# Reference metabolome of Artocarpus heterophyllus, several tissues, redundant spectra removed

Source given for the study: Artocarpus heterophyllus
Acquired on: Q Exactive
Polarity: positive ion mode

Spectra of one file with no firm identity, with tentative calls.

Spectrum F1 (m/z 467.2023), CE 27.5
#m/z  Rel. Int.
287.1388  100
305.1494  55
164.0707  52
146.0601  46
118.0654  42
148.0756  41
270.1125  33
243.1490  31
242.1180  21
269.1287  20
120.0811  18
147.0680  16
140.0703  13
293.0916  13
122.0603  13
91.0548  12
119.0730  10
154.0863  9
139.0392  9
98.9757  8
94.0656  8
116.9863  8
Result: Best ion formula, uncertain: C22H31N2O9+. Confidence 0.77.
Assigned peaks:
- 305.1494 = C16H21N2O4+
- 287.1388 = C16H19N2O3+
- 270.1125 = C16H16NO3+
- 269.1287 = C16H17N2O2+
- 243.1490 = C15H19N2O+
- 242.1180 = C15H16NO2+
- 164.0707 = C9H10NO2+
- 154.0863 = C8H12NO2+
- 148.0756 = C9H10NO+
- 147.0680 = C9H9NO+•
- 146.0601 = C9H8NO+
- 140.0703 = C7H10NO2+
- 139.0392 = C7H7O3+
- 122.0603 = C7H8NO+
- 120.0811 = C8H10N+
- 119.0730 = C8H9N+•
- 118.0654 = C8H8N+
- 94.0656 = C6H8N+
- 91.0548 = C7H7+

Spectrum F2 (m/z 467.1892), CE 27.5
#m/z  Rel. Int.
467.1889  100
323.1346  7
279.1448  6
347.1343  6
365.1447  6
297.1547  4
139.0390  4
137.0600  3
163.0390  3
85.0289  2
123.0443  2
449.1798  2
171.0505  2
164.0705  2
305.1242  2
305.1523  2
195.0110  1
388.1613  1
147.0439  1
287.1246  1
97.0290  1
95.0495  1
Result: Precursor loses H2O to 449.1798. Small ions: 139.0390 C7H7O3+, 137.0600 C8H9O2+, 123.0443 C7H7O2+, 97.0290 C5H5O2+, 95.0495 C6H7O+, 85.0289 C4H5O2+. Ranked ion formulas (unconfirmed): C21H32NaO10+ 0.22. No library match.

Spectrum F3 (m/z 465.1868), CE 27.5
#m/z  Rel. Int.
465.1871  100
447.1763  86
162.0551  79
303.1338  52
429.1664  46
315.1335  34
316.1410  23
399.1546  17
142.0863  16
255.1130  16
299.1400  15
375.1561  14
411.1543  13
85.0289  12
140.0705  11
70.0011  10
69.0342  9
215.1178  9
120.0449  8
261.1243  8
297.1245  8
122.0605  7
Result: Best ion formula, uncertain: C22H29N2O9+. Confidence 0.81.
Assigned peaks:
- 465.1871 = precursor
- 447.1763 = C22H27N2O8+ (loss of H2O)
- 429.1664 = C22H25N2O7+ (loss of 2 H2O)
- 411.1543 = C19H25NO9+•
- 375.1561 = C19H23N2O6+ (loss of C3H6O3)
- 303.1338 = C16H19N2O4+
- 299.1400 = C17H19N2O3+
- 297.1245 = C17H17N2O3+
- 261.1243 = C14H17N2O3+
- 255.1130 = C15H15N2O2+
- 215.1178 = C13H15N2O+
- 162.0551 = C9H8NO2+
- 142.0863 = C7H12NO2+
- 140.0705 = C7H10NO2+
- 122.0605 = C7H8NO+
- 120.0449 = C7H6NO+
- 85.0289 = C4H5O2+
- 69.0342 = C4H5O+

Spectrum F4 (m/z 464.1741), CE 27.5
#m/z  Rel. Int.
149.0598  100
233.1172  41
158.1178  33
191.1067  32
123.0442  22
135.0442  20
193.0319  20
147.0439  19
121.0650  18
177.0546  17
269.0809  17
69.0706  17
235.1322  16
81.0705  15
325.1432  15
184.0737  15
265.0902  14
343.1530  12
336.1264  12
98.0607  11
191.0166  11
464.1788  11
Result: Small ions: 158.1178 C8H16NO2+, 123.0442 C7H7O2+, 121.0650 C8H9O+, 98.0607 C5H8NO+, 81.0705 C6H9+. Ranked ion formulas (unconfirmed): C23H30NO7S+ 0.16. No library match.

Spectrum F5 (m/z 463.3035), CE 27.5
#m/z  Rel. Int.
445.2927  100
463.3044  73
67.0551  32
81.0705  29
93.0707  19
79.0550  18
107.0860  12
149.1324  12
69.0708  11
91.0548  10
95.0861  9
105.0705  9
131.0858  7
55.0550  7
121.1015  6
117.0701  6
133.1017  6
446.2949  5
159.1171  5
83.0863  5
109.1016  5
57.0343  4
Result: C25H44NaO6+; most likely C25H44O6 as [M+Na]+. No structure assigned. Confidence 0.78.
Assigned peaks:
- 463.3044 = precursor
- 445.2927 = C25H42NaO5+ (loss of H2O)
- 159.1171 = C12H15+
- 149.1324 = C11H17+
- 133.1017 = C10H13+
- 131.0858 = C10H11+
- 121.1015 = C9H13+
- 117.0701 = C9H9+
- 109.1016 = C8H13+
- 107.0860 = C8H11+
- 105.0705 = C8H9+
- 95.0861 = C7H11+
- 93.0707 = C7H9+
- 91.0548 = C7H7+
- 83.0863 = C6H11+
- 81.0705 = C6H9+
- 79.0550 = C6H7+
- 69.0708 = C5H9+
- 67.0551 = C5H7+
- 57.0343 = C3H5O+
- 55.0550 = C4H7+

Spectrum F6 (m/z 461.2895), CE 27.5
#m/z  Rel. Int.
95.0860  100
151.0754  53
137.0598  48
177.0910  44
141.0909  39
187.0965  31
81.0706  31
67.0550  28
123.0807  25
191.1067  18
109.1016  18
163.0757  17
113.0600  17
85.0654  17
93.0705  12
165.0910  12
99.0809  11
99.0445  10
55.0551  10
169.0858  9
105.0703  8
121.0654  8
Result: C27H41O6+; most likely C27H40O6 as [M+H]+. No structure assigned. Likely class: Prenol lipids. Confidence 0.73.
Assigned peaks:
- 191.1067 = C12H15O2+
- 187.0965 = C9H15O4+
- 177.0910 = C11H13O2+
- 169.0858 = C9H13O3+
- 165.0910 = C10H13O2+
- 163.0757 = C10H11O2+
- 151.0754 = C9H11O2+
- 141.0909 = C8H13O2+
- 137.0598 = C8H9O2+
- 123.0807 = C8H11O+
- 121.0654 = C8H9O+
- 113.0600 = C6H9O2+
- 109.1016 = C8H13+
- 105.0703 = C8H9+
- 99.0809 = C6H11O+
- 99.0445 = C5H7O2+
- 95.0860 = C7H11+
- 93.0705 = C7H9+
- 85.0654 = C5H9O+
- 81.0706 = C6H9+
- 67.0550 = C5H7+
- 55.0551 = C4H7+

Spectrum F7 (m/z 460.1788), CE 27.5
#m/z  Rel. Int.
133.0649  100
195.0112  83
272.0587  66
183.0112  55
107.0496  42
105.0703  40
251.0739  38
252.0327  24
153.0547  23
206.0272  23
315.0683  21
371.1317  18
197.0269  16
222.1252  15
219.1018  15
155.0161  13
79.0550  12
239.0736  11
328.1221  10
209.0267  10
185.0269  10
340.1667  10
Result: Best ion formula, uncertain: C24H30NO6S+. Confidence 0.63.
Assigned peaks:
- 371.1317 = C21H23O4S+ (loss of C3H7NO2)
- 340.1667 = C21H24O4+•
- 328.1221 = C15H22NO5S+
- 315.0683 = C17H15O4S+
- 272.0587 = C11H14NO5S+
- 252.0327 = C11H10NO4S+
- 251.0739 = C13H15O3S+
- 239.0736 = C12H15O3S+
- 222.1252 = C13H18O3+•
- 219.1018 = C13H15O3+
- 209.0267 = C10H9O3S+
- 206.0272 = C10H8NO2S+
- 197.0269 = C9H9O3S+
- 195.0112 = C9H7O3S+
- 185.0269 = C8H9O3S+
- 183.0112 = C8H7O3S+
- 155.0161 = C7H7O2S+
- 153.0547 = C8H9O3+
- 133.0649 = C9H9O+
- 107.0496 = C7H7O+
- 105.0703 = C8H9+
- 79.0550 = C6H7+

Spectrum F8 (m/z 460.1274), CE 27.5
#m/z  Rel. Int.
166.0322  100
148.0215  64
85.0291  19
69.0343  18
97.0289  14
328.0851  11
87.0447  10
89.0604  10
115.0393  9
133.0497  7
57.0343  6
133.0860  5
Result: Best ion formula, uncertain: C19H26NO10S+. Confidence 0.51.
Assigned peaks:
- 328.0851 = C14H18NO6S+
- 166.0322 = C8H8NOS+
- 148.0215 = C8H6NS+
- 133.0860 = C6H13O3+
- 133.0497 = C5H9O4+
- 115.0393 = C5H7O3+
- 97.0289 = C5H5O2+
- 89.0604 = C4H9O2+
- 87.0447 = C4H7O2+
- 85.0291 = C4H5O2+
- 69.0343 = C4H5O+
- 57.0343 = C3H5O+

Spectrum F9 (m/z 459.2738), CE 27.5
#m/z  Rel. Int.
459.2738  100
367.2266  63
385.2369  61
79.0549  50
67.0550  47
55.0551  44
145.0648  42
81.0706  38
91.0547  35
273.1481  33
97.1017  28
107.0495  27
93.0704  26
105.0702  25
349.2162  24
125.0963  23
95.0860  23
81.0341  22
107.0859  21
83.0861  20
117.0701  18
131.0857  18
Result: C27H39O6+; most likely C27H38O6 as [M+H]+. No structure assigned. Confidence 0.80.
Assigned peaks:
- 459.2738 = precursor
- 367.2266 = C24H31O3+ (loss of C3H8O3)
- 349.2162 = C24H29O2+
- 273.1481 = C17H21O3+
- 145.0648 = C10H9O+
- 131.0857 = C10H11+
- 125.0963 = C8H13O+
- 117.0701 = C9H9+
- 107.0859 = C8H11+
- 107.0495 = C7H7O+
- 105.0702 = C8H9+
- 97.1017 = C7H13+
- 95.0860 = C7H11+
- 93.0704 = C7H9+
- 91.0547 = C7H7+
- 83.0861 = C6H11+
- 81.0706 = C6H9+
- 81.0341 = C5H5O+
- 79.0549 = C6H7+
- 67.0550 = C5H7+
- 55.0551 = C4H7+

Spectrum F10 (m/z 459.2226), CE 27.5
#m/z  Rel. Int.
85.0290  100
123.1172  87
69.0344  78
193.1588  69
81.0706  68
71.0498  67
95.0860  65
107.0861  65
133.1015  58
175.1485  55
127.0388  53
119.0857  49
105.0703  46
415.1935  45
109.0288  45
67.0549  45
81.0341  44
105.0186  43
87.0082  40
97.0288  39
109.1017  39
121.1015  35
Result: Small ions: 133.1015 C10H13+, 127.0388 C6H7O3+, 123.1172 C9H15+, 121.1015 C9H13+, 119.0857 C9H11+, 109.1017 C8H13+, 109.0288 C6H5O2+, 107.0861 C8H11+, 105.0703 C8H9+, 105.0186 C3H5O4+, 97.0288 C5H5O2+, 95.0860 C7H11+, 87.0082 C3H3O3+, 85.0290 C4H5O2+, 81.0341 C5H5O+. No confident formula. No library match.

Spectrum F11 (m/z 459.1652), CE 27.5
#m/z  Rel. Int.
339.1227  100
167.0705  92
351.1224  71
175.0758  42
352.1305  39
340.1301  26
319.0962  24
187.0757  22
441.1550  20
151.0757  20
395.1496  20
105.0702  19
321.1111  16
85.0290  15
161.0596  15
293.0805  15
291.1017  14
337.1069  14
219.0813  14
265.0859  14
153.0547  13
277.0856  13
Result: Precursor loses H2O to 441.1550, CH2O2 + H2O to 395.1496. Small ions: 153.0547 C8H9O3+, 151.0757 C9H11O2+, 105.0702 C8H9+, 85.0290 C4H5O2+. No confident formula. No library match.

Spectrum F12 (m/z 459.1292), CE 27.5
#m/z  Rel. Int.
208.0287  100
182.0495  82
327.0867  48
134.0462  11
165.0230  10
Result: Likely CSc1nc(NC(=O)NC(C(=O)O)C(C)O)c2ncn(C3OC(CO)C(O)C3O)c2n1 (C16H22N6O8S, [M+H]+). Likely class: Purine nucleosides. Confidence 0.74.
Ranked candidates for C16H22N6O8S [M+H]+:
- 0.74 CSc1nc(NC(=O)NC(C(=O)O)C(C)O)c2ncn(C3OC(CO)C(O)C3O)c2n1
- 0.26 none of these
Assigned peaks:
- 182.0495 = C6H8N5S+
- 165.0230 = C6H5N4S+
- 134.0462 = C5H4N5+

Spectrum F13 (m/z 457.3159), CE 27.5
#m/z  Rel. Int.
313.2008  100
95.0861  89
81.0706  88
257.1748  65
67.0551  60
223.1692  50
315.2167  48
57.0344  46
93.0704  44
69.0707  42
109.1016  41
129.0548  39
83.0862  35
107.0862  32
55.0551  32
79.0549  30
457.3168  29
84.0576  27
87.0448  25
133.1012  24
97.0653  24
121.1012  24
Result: Best ion formula, uncertain: C25H45O7+. The call may need more than this one scan. Confidence 0.55.
Assigned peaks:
- 457.3168 = precursor
- 315.2167 = C17H31O5+
- 313.2008 = C17H29O5+
- 257.1748 = C14H25O4+
- 223.1692 = C14H23O2+
- 133.1012 = C10H13+
- 129.0548 = C6H9O3+
- 121.1012 = C9H13+
- 109.1016 = C8H13+
- 107.0862 = C8H11+
- 97.0653 = C6H9O+
- 95.0861 = C7H11+
- 93.0704 = C7H9+
- 87.0448 = C4H7O2+
- 83.0862 = C6H11+
- 81.0706 = C6H9+
- 79.0549 = C6H7+
- 69.0707 = C5H9+
- 67.0551 = C5H7+
- 57.0344 = C3H5O+
- 55.0551 = C4H7+

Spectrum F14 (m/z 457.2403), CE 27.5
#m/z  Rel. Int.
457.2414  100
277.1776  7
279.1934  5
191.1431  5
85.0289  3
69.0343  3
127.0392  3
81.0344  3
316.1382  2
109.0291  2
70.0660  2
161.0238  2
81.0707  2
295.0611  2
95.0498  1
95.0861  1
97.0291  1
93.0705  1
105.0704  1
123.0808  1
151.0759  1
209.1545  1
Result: Precursor loses C6H12O6 to 277.1776. Small ions: 151.0759 C9H11O2+, 127.0392 C6H7O3+, 123.0808 C8H11O+, 109.0291 C6H5O2+, 105.0704 C8H9+, 97.0291 C5H5O2+, 95.0861 C7H11+, 95.0498 C6H7O+, 93.0705 C7H9+, 85.0289 C4H5O2+. No confident formula. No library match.

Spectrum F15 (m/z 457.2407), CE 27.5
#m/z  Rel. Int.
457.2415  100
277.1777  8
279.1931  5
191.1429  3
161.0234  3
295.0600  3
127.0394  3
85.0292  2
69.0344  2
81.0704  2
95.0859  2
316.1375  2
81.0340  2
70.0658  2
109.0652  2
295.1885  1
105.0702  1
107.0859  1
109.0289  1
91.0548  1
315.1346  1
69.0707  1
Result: Precursor loses C6H10O5 to 295.1885, C6H12O6 to 277.1777. Small ions: 127.0394 C6H7O3+, 109.0652 C7H9O+, 109.0289 C6H5O2+, 107.0859 C8H11+, 105.0702 C8H9+, 95.0859 C7H11+, 91.0548 C7H7+, 81.0704 C6H9+, 81.0340 C5H5O+. No confident formula. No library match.

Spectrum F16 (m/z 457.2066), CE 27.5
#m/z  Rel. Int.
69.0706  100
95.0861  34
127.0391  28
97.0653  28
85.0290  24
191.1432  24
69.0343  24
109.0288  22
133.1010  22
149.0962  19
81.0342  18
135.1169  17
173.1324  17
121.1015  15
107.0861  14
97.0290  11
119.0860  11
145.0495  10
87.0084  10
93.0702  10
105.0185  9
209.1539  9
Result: Best ion formula, uncertain: C22H33O10+. Confidence 0.86.
Assigned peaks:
- 209.1539 = C13H21O2+
- 191.1432 = C13H19O+
- 173.1324 = C13H17+
- 149.0962 = C10H13O+
- 145.0495 = C6H9O4+
- 135.1169 = C10H15+
- 133.1010 = C10H13+
- 127.0391 = C6H7O3+
- 121.1015 = C9H13+
- 119.0860 = C9H11+
- 109.0288 = C6H5O2+
- 107.0861 = C8H11+
- 105.0185 = C3H5O4+
- 97.0653 = C6H9O+
- 97.0290 = C5H5O2+
- 95.0861 = C7H11+
- 93.0702 = C7H9+
- 87.0084 = C3H3O3+
- 85.0290 = C4H5O2+
- 81.0342 = C5H5O+
- 69.0706 = C5H9+
- 69.0343 = C4H5O+

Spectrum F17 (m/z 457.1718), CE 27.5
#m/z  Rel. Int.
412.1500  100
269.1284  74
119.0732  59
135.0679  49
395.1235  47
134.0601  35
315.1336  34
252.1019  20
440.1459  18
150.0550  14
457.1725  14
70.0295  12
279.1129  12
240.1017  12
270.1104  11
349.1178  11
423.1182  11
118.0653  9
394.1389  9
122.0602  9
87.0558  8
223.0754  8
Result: [M+H]+ of C22H24N4O7; a weak lead is NC(=O)CC1NC(=O)C(N)Cc2ccc(O)c(c2)Oc2ccc(cc2)CC(C(=O)O)NC1=O or something close to it. Likely class: Carboxylic acids and derivatives. Confidence 0.52.
Ranked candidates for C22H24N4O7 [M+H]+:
- 0.31 NC(=O)CC1NC(=O)C(N)Cc2ccc(O)c(c2)Oc2ccc(cc2)CC(C(=O)O)NC1=O
- 0.16 NC(=O)CC1NC(=O)C(N)Cc2ccc(O)c(c2)Oc2cccc(c2)CC(C(=O)O)NC1=O
- 0.53 none of these
Assigned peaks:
- 457.1725 = precursor
- 440.1459 = C22H22N3O7+ (loss of NH3)
- 412.1500 = C21H22N3O6+ (loss of CH3NO)
- 395.1235 = C21H19N2O6+ (loss of CH6N2O)
- 315.1336 = C17H19N2O4+
- 279.1129 = C17H15N2O2+
- 270.1104 = C13H18O6+•
- 269.1284 = C16H17N2O2+
- 252.1019 = C16H14NO2+
- 240.1017 = C15H14NO2+
- 223.0754 = C15H11O2+
- 150.0550 = C8H8NO2+
- 135.0679 = C8H9NO+•
- 134.0601 = C8H8NO+
- 122.0602 = C7H8NO+
- 119.0732 = C8H9N+•
- 118.0653 = C8H8N+
- 87.0558 = C3H7N2O+
- 70.0295 = C3H4NO+

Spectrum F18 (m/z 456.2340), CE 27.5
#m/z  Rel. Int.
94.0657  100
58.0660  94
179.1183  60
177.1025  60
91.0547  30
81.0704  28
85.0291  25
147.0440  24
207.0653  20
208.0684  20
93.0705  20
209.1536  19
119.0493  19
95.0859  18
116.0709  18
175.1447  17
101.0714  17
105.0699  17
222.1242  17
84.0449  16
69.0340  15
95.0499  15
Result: Small ions: 116.0709 C5H10NO2+, 105.0699 C8H9+, 101.0714 C4H9N2O+, 95.0859 C7H11+, 94.0657 C6H8N+, 93.0705 C7H9+, 91.0547 C7H7+, 85.0291 C4H5O2+, 84.0449 C4H6NO+, 81.0704 C6H9+, 69.0340 C4H5O+. No confident formula. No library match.

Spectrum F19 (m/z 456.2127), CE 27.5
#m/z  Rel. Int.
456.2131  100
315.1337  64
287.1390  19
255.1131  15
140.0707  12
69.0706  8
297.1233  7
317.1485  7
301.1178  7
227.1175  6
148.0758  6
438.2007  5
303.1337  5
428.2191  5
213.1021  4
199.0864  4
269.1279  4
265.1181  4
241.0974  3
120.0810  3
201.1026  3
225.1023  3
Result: C24H30N3O6+; most likely C24H29N3O6 as [M+H]+. No structure assigned. Confidence 0.81.
Assigned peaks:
- 456.2131 = precursor
- 428.2191 = C23H30N3O5+ (loss of CO)
- 315.1337 = C17H19N2O4+
- 303.1337 = C16H19N2O4+
- 297.1233 = C17H17N2O3+
- 287.1390 = C16H19N2O3+
- 265.1181 = C13H17N2O4+
- 255.1131 = C15H15N2O2+
- 241.0974 = C14H13N2O2+
- 227.1175 = C14H15N2O+
- 225.1023 = C14H13N2O+
- 213.1021 = C13H13N2O+
- 201.1026 = C12H13N2O+
- 199.0864 = C12H11N2O+
- 148.0758 = C9H10NO+
- 140.0707 = C7H10NO2+
- 120.0810 = C8H10N+
- 69.0706 = C5H9+

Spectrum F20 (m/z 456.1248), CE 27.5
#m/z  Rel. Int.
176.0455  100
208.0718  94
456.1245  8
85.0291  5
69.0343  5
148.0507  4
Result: Ranked ion formulas (unconfirmed): C18H22N3O11+ 0.86. If right, neutral C18H21N3O11, [M+H]+. Under C18H22N3O11+: main product ions: 208.0718 C9H10N3O3+, 176.0455 C8H6N3O2+, 148.0507 C7H6N3O+, 85.0291 C4H5O2+, 69.0343 C4H5O+. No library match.

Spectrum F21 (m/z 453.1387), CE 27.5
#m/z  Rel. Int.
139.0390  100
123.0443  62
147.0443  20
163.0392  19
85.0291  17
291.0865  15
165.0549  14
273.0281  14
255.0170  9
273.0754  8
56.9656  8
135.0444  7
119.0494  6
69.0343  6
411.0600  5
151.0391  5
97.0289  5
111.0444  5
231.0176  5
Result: [M+H]+ of C21H24O11; a weak lead is Catechin 7-O-glucopyranoside, OCC1OC(Oc2cc(O)c3c(c2)OC(c2ccc(O)c(O)c2)C(O)C3)C(O)C(O)C1O or something close to it. Likely class: Flavonoids. Confidence 0.52.
Ranked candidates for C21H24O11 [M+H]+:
- 0.09 Catechin 7-O-glucopyranoside, OCC1OC(Oc2cc(O)c3c(c2)OC(c2ccc(O)c(O)c2)C(O)C3)C(O)C(O)C1O
- 0.05 Catechin-5-O-glucoside, OCC1OC(Oc2cc(O)cc3c2CC(O)C(c2ccc(O)c(O)c2)O3)C(O)C(O)C1O
- 0.86 none of these
Assigned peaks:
- 291.0865 = C15H15O6+
- 273.0754 = C15H13O5+
- 165.0549 = C9H9O3+
- 163.0392 = C9H7O3+
- 151.0391 = C8H7O3+
- 147.0443 = C9H7O2+
- 139.0390 = C7H7O3+
- 135.0444 = C8H7O2+
- 123.0443 = C7H7O2+
- 119.0494 = C8H7O+
- 111.0444 = C6H7O2+
- 97.0289 = C5H5O2+
- 85.0291 = C4H5O2+
- 69.0343 = C4H5O+

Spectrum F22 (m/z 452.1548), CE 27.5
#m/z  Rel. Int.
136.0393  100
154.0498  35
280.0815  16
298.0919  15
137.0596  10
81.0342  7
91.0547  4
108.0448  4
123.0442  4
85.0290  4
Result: C21H26NO10+; most likely C21H25NO10 as [M+H]+. No structure assigned. Likely class: Organooxygen compounds. Confidence 0.87.
Assigned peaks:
- 298.0919 = C13H16NO7+
- 280.0815 = C13H14NO6+
- 154.0498 = C7H8NO3+
- 137.0596 = C8H9O2+
- 136.0393 = C7H6NO2+
- 123.0442 = C7H7O2+
- 108.0448 = C6H6NO+
- 91.0547 = C7H7+
- 85.0290 = C4H5O2+
- 81.0342 = C5H5O+
